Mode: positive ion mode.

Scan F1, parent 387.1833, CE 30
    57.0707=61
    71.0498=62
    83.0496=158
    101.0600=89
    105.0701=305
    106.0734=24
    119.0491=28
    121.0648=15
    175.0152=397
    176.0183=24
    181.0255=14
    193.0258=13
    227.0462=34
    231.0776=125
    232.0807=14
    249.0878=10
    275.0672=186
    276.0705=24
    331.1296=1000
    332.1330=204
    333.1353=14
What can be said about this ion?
By mass alone: 105.0701 C8H9+, 101.0600 C5H9O2+, 83.0496 C5H7O+. The spectrum may be mixed. Observed at 3.9 min.

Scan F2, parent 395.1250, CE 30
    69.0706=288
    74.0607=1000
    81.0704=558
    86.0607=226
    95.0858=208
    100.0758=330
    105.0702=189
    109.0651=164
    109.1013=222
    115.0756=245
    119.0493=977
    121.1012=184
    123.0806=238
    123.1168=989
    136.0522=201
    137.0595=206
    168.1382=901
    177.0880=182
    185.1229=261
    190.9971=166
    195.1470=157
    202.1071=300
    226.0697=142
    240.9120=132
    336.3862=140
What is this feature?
Ion C21H24KO5+, likely [M+K]+ of C21H24O5; structure open. This ion alone may not settle the call. Estimated probability 0.84. Observed at 3.9 min.

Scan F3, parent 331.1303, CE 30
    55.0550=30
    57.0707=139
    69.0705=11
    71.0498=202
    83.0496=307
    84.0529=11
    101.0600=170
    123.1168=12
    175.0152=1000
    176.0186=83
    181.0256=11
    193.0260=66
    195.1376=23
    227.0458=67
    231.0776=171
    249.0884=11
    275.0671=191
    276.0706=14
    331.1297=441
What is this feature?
By mass alone: 101.0600 C5H9O2+, 83.0496 C5H7O+, 71.0498 C4H7O+. Observed at 3.8 min.

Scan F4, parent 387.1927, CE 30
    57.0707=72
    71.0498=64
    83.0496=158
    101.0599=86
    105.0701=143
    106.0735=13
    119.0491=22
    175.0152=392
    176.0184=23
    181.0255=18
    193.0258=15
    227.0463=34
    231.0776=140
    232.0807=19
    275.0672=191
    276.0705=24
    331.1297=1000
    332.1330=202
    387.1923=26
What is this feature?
Losses from the precursor: C4H8 to 331.1297. By mass alone: 105.0701 C8H9+, 101.0599 C5H9O2+, 83.0496 C5H7O+. Observed at 3.8 min.

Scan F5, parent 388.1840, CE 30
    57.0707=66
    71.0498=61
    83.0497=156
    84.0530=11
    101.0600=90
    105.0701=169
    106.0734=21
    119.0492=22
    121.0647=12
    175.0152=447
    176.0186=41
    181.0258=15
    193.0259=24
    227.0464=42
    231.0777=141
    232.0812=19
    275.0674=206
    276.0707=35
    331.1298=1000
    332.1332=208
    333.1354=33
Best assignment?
By mass alone: 105.0701 C8H9+, 101.0600 C5H9O2+, 83.0497 C5H7O+. The spectrum may be mixed. Observed at 3.8 min.

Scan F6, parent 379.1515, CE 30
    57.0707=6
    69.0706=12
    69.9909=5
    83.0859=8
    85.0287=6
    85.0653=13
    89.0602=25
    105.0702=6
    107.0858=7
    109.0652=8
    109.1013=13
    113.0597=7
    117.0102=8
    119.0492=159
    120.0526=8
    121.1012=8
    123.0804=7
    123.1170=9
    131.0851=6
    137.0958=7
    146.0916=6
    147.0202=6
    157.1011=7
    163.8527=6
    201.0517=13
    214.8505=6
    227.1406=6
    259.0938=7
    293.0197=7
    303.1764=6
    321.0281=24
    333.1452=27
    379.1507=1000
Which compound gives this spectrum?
Ion C21H24NaO5+, likely [M+Na]+ of C21H24O5; structure open. This ion alone may not settle the call. Estimated probability 0.85. Observed at 3.9 min.

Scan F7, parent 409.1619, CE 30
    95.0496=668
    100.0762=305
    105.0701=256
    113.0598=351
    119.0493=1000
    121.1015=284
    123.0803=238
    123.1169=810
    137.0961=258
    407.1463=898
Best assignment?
Fragment formulas: 137.0961 C9H13O+, 121.1015 C9H13+, 119.0493 C8H7O+, 113.0598 C6H9O2+, 105.0701 C8H9+, 95.0496 C6H7O+. Tentative composition C22H26NaO6+. Estimated probability 0.51. The spectrum may be mixed. Observed at 3.9 min.

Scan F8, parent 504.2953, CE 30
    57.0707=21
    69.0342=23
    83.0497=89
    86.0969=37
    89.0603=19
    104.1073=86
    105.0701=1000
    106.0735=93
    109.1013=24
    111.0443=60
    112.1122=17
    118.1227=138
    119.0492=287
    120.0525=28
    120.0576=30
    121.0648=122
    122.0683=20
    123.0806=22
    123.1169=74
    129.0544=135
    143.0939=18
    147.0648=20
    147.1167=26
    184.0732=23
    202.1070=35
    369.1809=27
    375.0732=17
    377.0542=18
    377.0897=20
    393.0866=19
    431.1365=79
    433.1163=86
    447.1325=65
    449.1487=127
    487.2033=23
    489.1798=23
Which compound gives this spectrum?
Tentative formulas, best first: C28H42NO7+ (score 0.72, explains 71%). Under C28H42NO7+: fragment formulas: 129.0544 C6H9O3+, 121.0648 C8H9O+, 119.0492 C8H7O+, 111.0443 C6H7O2+, 105.0701 C8H9+, 83.0497 C5H7O+. Observed at 3.9 min.

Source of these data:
Source: Cricetulus griseus
Mass spectrometer: Thermo Q Exactive Orbitrap
Extract: acidified chloroform/methanol (1:2)
Material: Golgi membrane from CHO cells
Sample: Golgi membrane sample; chromatography: Reversed phase; ACQUITY BEH C8 column (2.1 × 100 mm, 1.7 µm)
Study: Analysis of short chain phosphatidylcholine (PC) on the Golgi membrane
